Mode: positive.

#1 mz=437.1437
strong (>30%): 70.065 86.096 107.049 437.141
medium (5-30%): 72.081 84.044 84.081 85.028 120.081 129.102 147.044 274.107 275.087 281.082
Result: Fragments with one fitting formula: 120.081 C8H10N+, 86.096 C5H12N+, 85.028 C4H5O2+, 84.081 C5H10N+, 84.044 C4H6NO+, 72.081 C4H10N+, 70.065 C4H8N+. RT 120 s.

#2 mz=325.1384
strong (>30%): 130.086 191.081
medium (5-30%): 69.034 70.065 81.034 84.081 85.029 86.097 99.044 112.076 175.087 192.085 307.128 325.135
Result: Tentatively Quinoxalinedione + 2Methyl +, Cc1cc2[nH]c(=O)c(=O)n(CC(O)C(O)C(O)CO)c2cc1C (C15H20N2O6, [M+H]+). RT 121 s.
Peak formulas, by exact mass: m/z 69.034 C4H5O+ | m/z 70.065 C4H8N+ | m/z 81.034 C5H5O+ | m/z 84.081 C5H10N+ | m/z 85.029 C4H5O2+ | m/z 86.097 C5H12N+ | m/z 99.044 C5H7O2+ | m/z 112.076 C6H10NO+ | m/z 130.086 C6H12NO2+ (C9H9NO4 lost) | m/z 175.087 C10H11N2O+ (C5H10O5 lost) | m/z 191.081 C10H11N2O2+ (C5H10O4 lost) | m/z 307.128 C15H19N2O5+ (H2O lost)
Chance of each structure for C15H20N2O6 [M+H]+: Quinoxalinedione + 2Methyl +, Cc1cc2[nH]c(=O)c(=O)n(CC(O)C(O)C(O)CO)c2cc1C: 53% | something else: 47%

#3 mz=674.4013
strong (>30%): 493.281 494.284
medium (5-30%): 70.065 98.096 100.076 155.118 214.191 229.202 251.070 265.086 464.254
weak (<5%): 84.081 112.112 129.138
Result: Fragments with one fitting formula: 98.096 C6H12N+, 70.065 C4H8N+. RT 129 s.

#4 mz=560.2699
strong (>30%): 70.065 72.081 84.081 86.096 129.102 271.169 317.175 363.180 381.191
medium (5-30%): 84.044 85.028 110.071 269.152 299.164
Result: Ion formula probably C25H39N5NaO8+. Another ion of the same compound would help confirm this. RT 122 s.
Peak formulas, by exact mass: m/z 70.065 C4H8N+ | m/z 72.081 C4H10N+ | m/z 84.044 C4H6NO+ | m/z 84.081 C5H10N+ | m/z 85.028 C4H5O2+ | m/z 86.096 C5H12N+ | m/z 110.071 C5H8N3+ | m/z 129.102 C6H13N2O+ | m/z 271.169 C18H23O2+ | m/z 299.164 C19H23O3+

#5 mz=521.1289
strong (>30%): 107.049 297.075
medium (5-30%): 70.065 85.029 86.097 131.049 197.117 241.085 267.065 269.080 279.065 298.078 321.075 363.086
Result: Fragments with one fitting formula: 86.097 C5H12N+, 85.029 C4H5O2+, 70.065 C4H8N+. Candidate ion formulas, none certain: C25H21N4O9+ (100% of fragment height). RT 122 s.

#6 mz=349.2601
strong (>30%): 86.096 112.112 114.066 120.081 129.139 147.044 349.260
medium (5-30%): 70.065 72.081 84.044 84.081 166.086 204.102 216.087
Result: Fragments with one fitting formula: 129.139 C7H17N2+, 120.081 C8H10N+, 112.112 C7H14N+, 86.096 C5H12N+, 84.081 C5H10N+, 84.044 C4H6NO+, 72.081 C4H10N+, 70.065 C4H8N+. Candidate ion formulas, none certain: C19H33N4O2+ (93% of fragment height). RT 130 s.

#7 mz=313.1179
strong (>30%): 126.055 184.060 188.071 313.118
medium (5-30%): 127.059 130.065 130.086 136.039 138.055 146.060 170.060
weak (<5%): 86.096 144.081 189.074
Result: Tentatively Calipyridone C, Cc1cc(O)cc(=O)n1C(Cc1c[nH]c2ccccc12)C(=O)O (C17H16N2O4, [M+H]+). RT 135 s.
Peak formulas, by exact mass: m/z 126.055 C6H8NO2+ (C11H9NO2 lost) | m/z 130.065 C9H8N+ (C8H9NO4 lost) | m/z 136.039 C7H6NO2+ (C10H11NO2 lost) | m/z 138.055 C7H8NO2+ (C10H9NO2 lost) | m/z 144.081 C10H10N+ (C7H7NO4 lost) | m/z 146.060 C9H8NO+ (C8H9NO3 lost) | m/z 170.060 C11H8NO+ (C6H9NO3 lost) | m/z 184.060 C8H10NO4+ (C9H7N lost) | m/z 188.071 C11H10NO2+ (C6H7NO2 lost) | m/z 313.118 C17H17N2O4+ (precursor)
Chance of each structure for C17H16N2O4 [M+H]+: Calipyridone C, Cc1cc(O)cc(=O)n1C(Cc1c[nH]c2ccccc12)C(=O)O: 51% | 2-(2,6-dihydroxyanilino)-3-(1H-indol-3-yl)propanoic acid, O=C(O)C(Cc1c[nH]c2ccccc12)Nc1c(O)cccc1O: 3% | something else: 46%

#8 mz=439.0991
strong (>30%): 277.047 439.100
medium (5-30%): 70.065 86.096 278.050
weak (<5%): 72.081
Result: C21H20NaO9+; most likely C21H20O9 as [M+Na]+. No structure assigned. RT 133 s.
Peak formulas, by exact mass: m/z 277.047 C15H10NaO4+ (C6H10O5 lost) | m/z 439.100 C21H20NaO9+ (precursor)
Chance of each structure for C21H20O9 [M+Na]+: Cc1cc(O)c2c(c1)C(=O)c1cccc(OC3OC(CO)C(O)C(O)C3O)c1C2=O: 17% | Chrysophanein, Cc1cc(OC2OC(CO)C(O)C(O)C2O)c2c(c1)C(=O)c1cccc(O)c1C2=O: 9% | Toringin, O=c1cc(-c2ccccc2)oc2cc(O)cc(OC3OC(CO)C(O)C(O)C3O)c12: 4% | something else: 70%

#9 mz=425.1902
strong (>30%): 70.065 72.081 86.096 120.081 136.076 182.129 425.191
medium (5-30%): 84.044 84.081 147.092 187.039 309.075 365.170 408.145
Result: Ion formula probably C20H29N2O8+. This scan alone may not settle the call. RT 127 s.
Peak formulas, by exact mass: m/z 70.065 C4H8N+ | m/z 72.081 C4H10N+ | m/z 84.044 C4H6NO+ | m/z 84.081 C5H10N+ | m/z 86.096 C5H12N+ | m/z 120.081 C8H10N+ | m/z 136.076 C8H10NO+ | m/z 147.092 C9H11N2+ | m/z 187.039 C11H7O3+ | m/z 365.170 C18H25N2O6+ (C2H4O2 lost) | m/z 425.191 C20H29N2O8+ (precursor)

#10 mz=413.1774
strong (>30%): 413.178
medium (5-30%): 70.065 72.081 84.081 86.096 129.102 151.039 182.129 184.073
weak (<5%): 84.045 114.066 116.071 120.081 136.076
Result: Fragments with one fitting formula: 120.081 C8H10N+, 116.071 C5H10NO2+, 114.066 C4H8N3O+, 86.096 C5H12N+, 84.081 C5H10N+, 84.045 C4H6NO+, 72.081 C4H10N+, 70.065 C4H8N+. RT 125 s.

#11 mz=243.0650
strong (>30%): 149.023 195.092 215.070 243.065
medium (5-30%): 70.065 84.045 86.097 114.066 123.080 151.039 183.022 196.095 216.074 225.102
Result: Neutral losses: CO to 215.070. Fragments with one fitting formula: 86.097 C5H12N+, 84.045 C4H6NO+, 70.065 C4H8N+. RT 121 s.

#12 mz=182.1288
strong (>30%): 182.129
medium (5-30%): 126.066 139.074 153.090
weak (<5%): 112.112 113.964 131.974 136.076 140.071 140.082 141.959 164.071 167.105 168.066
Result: C9H16N3O+; most likely C9H15N3O as [M+H]+. No structure assigned. This scan alone may not settle the call. RT 118 s.
Peak formulas, by exact mass: m/z 112.112 C7H14N+ (C2H2N2O lost) | m/z 126.066 C5H8N3O+ (C4H8 lost) | m/z 136.076 C8H10NO+ (CH6N2 lost) | m/z 139.074 C6H9N3O+• | m/z 140.082 C6H10N3O+ (C3H6 lost) | m/z 153.090 C7H11N3O+• | m/z 167.105 C8H13N3O+• | m/z 182.129 C9H16N3O+ (precursor)

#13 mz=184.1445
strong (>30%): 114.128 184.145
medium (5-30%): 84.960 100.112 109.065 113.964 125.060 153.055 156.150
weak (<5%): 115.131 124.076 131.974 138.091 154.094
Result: Ion formula probably C9H18N3O+. RT 123 s.
Peak formulas, by exact mass: m/z 100.112 C6H14N+ (C3H4N2O lost) | m/z 109.065 C7H9O+ (C2H9N3 lost) | m/z 114.128 C7H16N+ (C2H2N2O lost) | m/z 124.076 C7H10NO+ (C2H8N2 lost) | m/z 138.091 C8H12NO+ (CH6N2 lost) | m/z 156.150 C8H18N3+ (CO lost) | m/z 184.145 C9H18N3O+ (precursor)
Chance of each structure for C9H17N3O [M+H]+: CCCCCC1C(=O)N=C(N)N1C (in silico): 12% | something else: 88%

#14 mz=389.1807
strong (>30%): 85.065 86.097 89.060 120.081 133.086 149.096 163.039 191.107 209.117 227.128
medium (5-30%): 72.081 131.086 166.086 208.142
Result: Neutral losses: C6H10O5 to 227.128, C6H12O6 to 209.117. Fragments with one fitting formula: 131.086 C10H11+, 120.081 C8H10N+, 89.060 C4H9O2+, 86.097 C5H12N+, 72.081 C4H10N+. Candidate ion formulas, none certain: C19H25N4O5+ (100% of fragment height). RT 118 s.

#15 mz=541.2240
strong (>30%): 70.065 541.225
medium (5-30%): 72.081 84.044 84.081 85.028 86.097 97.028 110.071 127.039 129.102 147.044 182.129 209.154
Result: Fragments with one fitting formula: 86.097 C5H12N+, 85.028 C4H5O2+, 84.081 C5H10N+, 84.044 C4H6NO+, 72.081 C4H10N+, 70.065 C4H8N+. RT 125 s.

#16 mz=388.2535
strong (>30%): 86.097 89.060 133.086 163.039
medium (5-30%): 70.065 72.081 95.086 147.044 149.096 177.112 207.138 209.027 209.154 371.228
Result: Ion formula probably C16H38NO9+. RT 121 s.
Peak formulas, by exact mass: m/z 89.060 C4H9O2+ | m/z 95.086 C7H11+ | m/z 133.086 C6H13O3+ | m/z 147.044 C9H7O2+ | m/z 149.096 C10H13O+ | m/z 163.039 C9H7O3+ | m/z 177.112 C8H17O4+ | m/z 207.138 C13H19O2+ (C3H19NO7 lost) | m/z 209.154 C13H21O2+ (C3H17NO7 lost) | m/z 371.228 C16H35O9+ (NH3 lost)

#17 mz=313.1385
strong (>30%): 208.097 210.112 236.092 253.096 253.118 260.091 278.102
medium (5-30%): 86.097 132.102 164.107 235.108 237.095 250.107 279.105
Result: Ion formula probably C14H21N2O6+. RT 116 s.
Peak formulas, by exact mass: m/z 86.097 C5H12N+ | m/z 132.102 C6H14NO2+ (C8H7NO4 lost) | m/z 164.107 C10H14NO+ (C4H7NO5 lost) | m/z 208.097 C11H14NO3+ (C3H7NO3 lost) | m/z 210.112 C11H16NO3+ (C3H5NO3 lost) | m/z 235.108 C12H15N2O3+ (C2H6O3 lost) | m/z 236.092 C12H14NO4+ (C2H7NO2 lost) | m/z 250.107 C13H16NO4+ (CH5NO2 lost) | m/z 253.096 C12H15NO5+• | m/z 253.118 C12H17N2O4+ (C2H4O2 lost) | m/z 260.091 C14H14NO4+ (2 H2O + NH3 lost) | m/z 278.102 C14H16NO5+ (H2O + NH3 lost)

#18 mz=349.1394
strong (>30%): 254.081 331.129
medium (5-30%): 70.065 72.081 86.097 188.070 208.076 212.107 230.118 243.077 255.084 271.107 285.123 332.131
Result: Neutral losses: H2O to 331.129, CH2O2 + H2O to 285.123. Candidate ion formulas, none certain: C17H21N2O6+ (86% of fragment height). Top candidate: [M+H]+ of C17H20N2O6. Under C17H21N2O6+: fragments: 331.129 C17H19N2O5+, 285.123 C16H17N2O3+, 271.107 C15H15N2O3+, 254.081 C15H12NO3+, 243.077 C13H11N2O3+, 230.118 C14H16NO2+, 212.107 C14H14NO+, 208.076 C14H10NO+, 188.070 C11H10NO2+, 86.097 C5H12N+, 72.081 C4H10N+, 70.065 C4H8N+. RT 118 s.

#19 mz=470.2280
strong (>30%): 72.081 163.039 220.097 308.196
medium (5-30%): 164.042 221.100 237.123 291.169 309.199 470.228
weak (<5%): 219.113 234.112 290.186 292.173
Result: Tentatively NCCCN(CCCCNC(=O)C=Cc1ccc(O)c(O)c1)C(=O)C=Cc1ccc(O)c(O)c1 or a related isomer (C25H31N3O6, [M+H]+). RT 129 s.
Peak formulas, by exact mass: m/z 72.081 C4H10N+ | m/z 163.039 C9H7O3+ | m/z 219.113 C12H15N2O2+ | m/z 220.097 C12H14NO3+ | m/z 234.112 C13H16NO3+ | m/z 237.123 C12H17N2O3+ | m/z 290.186 C16H24N3O2+ (C9H8O4 lost) | m/z 291.169 C16H23N2O3+ (C9H9NO3 lost) | m/z 308.196 C16H26N3O3+ (C9H6O3 lost) | m/z 470.228 C25H32N3O6+ (precursor)
Chance of each structure for C25H31N3O6 [M+H]+: Di-caffeoyl-spermidine, O=C(C=Cc1ccc(O)c(O)c1)NCCCCNCCCNC(=O)C=Cc1ccc(O)c(O)c1: 30% | NCCCCN(CCCNC(=O)C=Cc1ccc(O)c(O)c1)C(=O)C=Cc1ccc(O)c(O)c1: 11% | NCCCN(CCCCNC(=O)C=Cc1ccc(O)c(O)c1)C(=O)C=Cc1ccc(O)c(O)c1: 6% | something else: 53%

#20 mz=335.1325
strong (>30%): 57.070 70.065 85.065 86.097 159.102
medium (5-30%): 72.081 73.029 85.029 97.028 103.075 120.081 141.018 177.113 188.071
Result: Neutral losses: C6H8O6 to 159.102. Fragments with one fitting formula: 120.081 C8H10N+, 86.097 C5H12N+, 85.029 C4H5O2+, 73.029 C3H5O2+, 72.081 C4H10N+, 70.065 C4H8N+, 57.070 C4H9+. Candidate ion formulas, none certain: C15H19N4O5+ (97% of fragment height). RT 116 s.

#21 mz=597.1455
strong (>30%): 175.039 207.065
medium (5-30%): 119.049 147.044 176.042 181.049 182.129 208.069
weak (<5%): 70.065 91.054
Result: Ion formula probably C26H29O16+. Class: Organooxygen compounds. RT 134 s.
Peak formulas, by exact mass: m/z 119.049 C8H7O+ | m/z 147.044 C9H7O2+ | m/z 175.039 C10H7O3+ | m/z 181.049 C9H9O4+ | m/z 207.065 C11H11O4+

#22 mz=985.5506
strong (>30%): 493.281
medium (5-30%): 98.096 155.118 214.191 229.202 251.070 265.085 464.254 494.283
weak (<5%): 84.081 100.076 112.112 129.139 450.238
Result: Ion formula probably C56H73N8O8+. RT 130 s.
Peak formulas, by exact mass: m/z 98.096 C6H12N+ | m/z 100.076 C5H10NO+ | m/z 112.112 C7H14N+ | m/z 155.118 C8H15N2O+ | m/z 214.191 C11H24N3O+ | m/z 229.202 C11H25N4O+ | m/z 251.070 C16H11O3+

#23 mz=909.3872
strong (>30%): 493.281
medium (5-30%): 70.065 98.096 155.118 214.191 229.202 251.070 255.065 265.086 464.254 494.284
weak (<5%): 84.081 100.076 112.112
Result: Fragments with one fitting formula: 98.096 C6H12N+, 70.065 C4H8N+. RT 133 s.

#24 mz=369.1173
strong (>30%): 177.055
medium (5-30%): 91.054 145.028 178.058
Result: Fragments with one fitting formula: 91.054 C7H7+. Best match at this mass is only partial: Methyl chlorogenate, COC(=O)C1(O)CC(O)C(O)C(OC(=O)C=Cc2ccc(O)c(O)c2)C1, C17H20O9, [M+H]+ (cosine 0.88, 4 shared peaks). RT 130 s.

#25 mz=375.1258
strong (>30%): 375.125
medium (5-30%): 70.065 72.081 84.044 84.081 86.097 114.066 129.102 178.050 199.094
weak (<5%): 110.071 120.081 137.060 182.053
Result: Neutral losses: C6H8O6 to 199.094. Fragments with one fitting formula: 120.081 C8H10N+, 86.097 C5H12N+, 84.081 C5H10N+, 84.044 C4H6NO+, 72.081 C4H10N+, 70.065 C4H8N+. RT 116 s.

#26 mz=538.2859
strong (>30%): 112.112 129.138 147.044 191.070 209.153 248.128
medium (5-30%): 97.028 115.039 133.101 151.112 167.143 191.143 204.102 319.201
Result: Ion formula probably C24H44NO12+. RT 126 s.
Peak formulas, by exact mass: m/z 97.028 C5H5O2+ | m/z 115.039 C5H7O3+ | m/z 133.101 C10H13+ | m/z 147.044 C9H7O2+ | m/z 151.112 C10H15O+ | m/z 167.143 C11H19O+ | m/z 191.070 C11H11O3+ | m/z 191.143 C13H19O+ | m/z 204.102 C12H14NO2+ | m/z 209.153 C13H21O2+ | m/z 248.128 C14H18NO3+

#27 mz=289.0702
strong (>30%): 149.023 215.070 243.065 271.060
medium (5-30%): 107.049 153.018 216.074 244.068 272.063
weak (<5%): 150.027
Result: Tentatively Dihydrokaempferol, O=C1c2c(O)cc(O)cc2OC(c2ccc(O)cc2)C1O (C15H12O6, [M+H]+). Class: Flavonoids. RT 119 s.
Peak formulas, by exact mass: m/z 107.049 C7H7O+ (C8H6O5 lost) | m/z 149.023 C8H5O3+ (C7H8O3 lost) | m/z 153.018 C7H5O4+ (C8H8O2 lost) | m/z 215.070 C13H11O3+ (C2H2O3 lost) | m/z 243.065 C14H11O4+ (CH2O2 lost) | m/z 271.060 C15H11O5+ (H2O lost)
Chance of each structure for C15H12O6 [M+H]+: Dihydrokaempferol, O=C1c2c(O)cc(O)cc2OC(c2ccc(O)cc2)C1O: 59% | something else: 41%

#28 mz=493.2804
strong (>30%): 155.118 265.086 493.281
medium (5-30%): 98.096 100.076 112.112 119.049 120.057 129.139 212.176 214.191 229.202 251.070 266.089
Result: Tentatively O=C1C2c3cc(ccc3OC2c2ccc(O)cc2)C2CC(O)=NCCCN1CCCCNCCCN2 or a related isomer (C28H36N4O4, [M+H]+). Class: 2-arylbenzofuran flavonoids. RT 128 s.
Peak formulas, by exact mass: m/z 98.096 C6H12N+ | m/z 100.076 C5H10NO+ | m/z 112.112 C7H14N+ | m/z 119.049 C8H7O+ | m/z 120.057 C8H8O+• | m/z 129.139 C7H17N2+ | m/z 155.118 C8H15N2O+ | m/z 212.176 C11H22N3O+ | m/z 214.191 C11H24N3O+ | m/z 229.202 C11H25N4O+ | m/z 251.070 C16H11O3+ | m/z 265.086 C17H13O3+ | m/z 493.281 C28H37N4O4+ (precursor)
Chance of each structure for C28H36N4O4 [M+H]+: O=C1C2c3cc(ccc3OC2c2ccc(O)cc2)C2CC(O)=NCCCN1CCCCNCCCN2: 35% | O=C1CC2NCCCNCCCCN(CCCN1)C(=O)C=Cc1ccc(O)c(c1)Oc1ccc2cc1: 12% | O=C1CC2NCCCNCCCCN(CCCN1)C(=O)C1c3c(cccc32)OC1c1ccc(O)cc1: 11% | O=C1CC2NCCCCNCCCN(CCCN1)C(=O)C1c3cc2ccc3OC1c1ccc(O)cc1: 6% | something else: 36%

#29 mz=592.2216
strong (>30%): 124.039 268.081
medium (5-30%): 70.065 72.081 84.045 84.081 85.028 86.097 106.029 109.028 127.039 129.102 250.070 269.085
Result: Fragments with one fitting formula: 86.097 C5H12N+, 85.028 C4H5O2+, 84.081 C5H10N+, 84.045 C4H6NO+, 72.081 C4H10N+, 70.065 C4H8N+. RT 130 s.

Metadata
Species: Mus musculus
Mass spectrometer: Q Exactive
Study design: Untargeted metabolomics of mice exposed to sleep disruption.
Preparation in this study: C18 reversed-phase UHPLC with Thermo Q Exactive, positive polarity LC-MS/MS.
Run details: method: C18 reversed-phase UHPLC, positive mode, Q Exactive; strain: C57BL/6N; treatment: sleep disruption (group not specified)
Dataset: ONR MouseStudy
